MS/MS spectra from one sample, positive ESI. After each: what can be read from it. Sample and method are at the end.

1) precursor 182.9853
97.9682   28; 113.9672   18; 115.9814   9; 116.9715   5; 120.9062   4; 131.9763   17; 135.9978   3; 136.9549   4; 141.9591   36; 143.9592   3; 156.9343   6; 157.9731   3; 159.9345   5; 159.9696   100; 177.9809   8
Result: Reads as inorganic or metal-containing ion. Retention 79 s.

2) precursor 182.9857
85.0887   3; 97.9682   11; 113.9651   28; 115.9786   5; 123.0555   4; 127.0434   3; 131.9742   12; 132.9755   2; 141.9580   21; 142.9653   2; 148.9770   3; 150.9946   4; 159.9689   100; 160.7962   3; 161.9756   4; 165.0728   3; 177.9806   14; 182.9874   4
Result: Reads as inorganic or metal-containing ion. Retention 80 s.

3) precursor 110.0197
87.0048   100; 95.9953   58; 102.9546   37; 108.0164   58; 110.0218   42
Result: Probably not a sample metabolite as such: magnesium adduct ion, MgC2H4N3O+. This scan alone may not settle the call. Retention 81 s.

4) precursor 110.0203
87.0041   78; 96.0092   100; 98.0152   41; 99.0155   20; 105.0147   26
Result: Probably not a sample metabolite as such: magnesium adduct ion, MgC2H4N3O+. This scan alone may not settle the call. Retention 83 s.

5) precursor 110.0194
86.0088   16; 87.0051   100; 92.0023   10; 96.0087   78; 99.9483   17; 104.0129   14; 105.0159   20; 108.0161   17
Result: Probably not a sample metabolite as such: magnesium adduct ion, MgC2H7O2Na+. This scan alone may not settle the call. Retention 84 s.

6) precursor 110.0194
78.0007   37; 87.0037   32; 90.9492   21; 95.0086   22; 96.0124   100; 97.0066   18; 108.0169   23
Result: Probably not a sample metabolite as such: magnesium adduct ion, MgC2H7O2Na+. This scan alone may not settle the call. Retention 87 s.

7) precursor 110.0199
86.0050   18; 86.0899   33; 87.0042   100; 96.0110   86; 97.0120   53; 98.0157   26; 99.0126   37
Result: Probably not a sample metabolite as such: magnesium adduct ion, MgC2H7O2Na+. This scan alone may not settle the call. Retention 88 s.

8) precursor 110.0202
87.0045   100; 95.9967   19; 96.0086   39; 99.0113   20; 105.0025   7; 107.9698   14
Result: Probably not a sample metabolite as such: magnesium adduct ion, MgC2H4N3O+. This scan alone may not settle the call. Retention 91 s.

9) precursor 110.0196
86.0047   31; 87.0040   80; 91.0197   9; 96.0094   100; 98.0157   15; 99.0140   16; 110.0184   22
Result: Probably not a sample metabolite as such: magnesium adduct ion, MgC2H7O2Na+. This scan alone may not settle the call. Retention 92 s.

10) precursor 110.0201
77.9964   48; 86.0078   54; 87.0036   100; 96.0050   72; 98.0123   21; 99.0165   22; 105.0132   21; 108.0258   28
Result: Probably not a sample metabolite as such: magnesium adduct ion, MgC2H7O2Na+. This scan alone may not settle the call. Retention 93 s.

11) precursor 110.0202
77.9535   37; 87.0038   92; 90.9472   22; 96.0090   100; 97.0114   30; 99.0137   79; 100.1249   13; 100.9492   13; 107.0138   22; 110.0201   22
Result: Probably not a sample metabolite as such: magnesium adduct ion, MgC2H4N3O+. This scan alone may not settle the call. Retention 94 s.

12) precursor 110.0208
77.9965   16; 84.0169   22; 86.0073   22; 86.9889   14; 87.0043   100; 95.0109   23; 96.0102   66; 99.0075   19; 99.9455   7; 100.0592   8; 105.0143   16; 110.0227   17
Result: Probably not a sample metabolite as such: magnesium adduct ion, MgC2H4N3O+. This scan alone may not settle the call. Retention 97 s.

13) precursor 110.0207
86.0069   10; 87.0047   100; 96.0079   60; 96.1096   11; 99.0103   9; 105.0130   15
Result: Probably not a sample metabolite as such: magnesium adduct ion, MgC2H4N3O+. This scan alone may not settle the call. Retention 98 s.

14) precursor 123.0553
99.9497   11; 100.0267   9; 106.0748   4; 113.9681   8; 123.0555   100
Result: Ion formula probably C6H7N2O+. Retention 99 s.

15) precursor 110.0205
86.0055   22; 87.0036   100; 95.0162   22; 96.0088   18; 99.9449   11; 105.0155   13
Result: Probably not a sample metabolite as such: magnesium adduct ion, MgC2H4N3O+. This scan alone may not settle the call. Retention 102 s.

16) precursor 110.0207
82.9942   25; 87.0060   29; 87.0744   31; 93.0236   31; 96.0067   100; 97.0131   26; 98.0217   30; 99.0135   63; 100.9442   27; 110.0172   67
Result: Probably not a sample metabolite as such: magnesium adduct ion, MgC2H4N3O+. This scan alone may not settle the call. Retention 104 s.

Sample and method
MS platform: maXis
Sample: run type: blank
Data set: CalTech murine model autism study
Keywords: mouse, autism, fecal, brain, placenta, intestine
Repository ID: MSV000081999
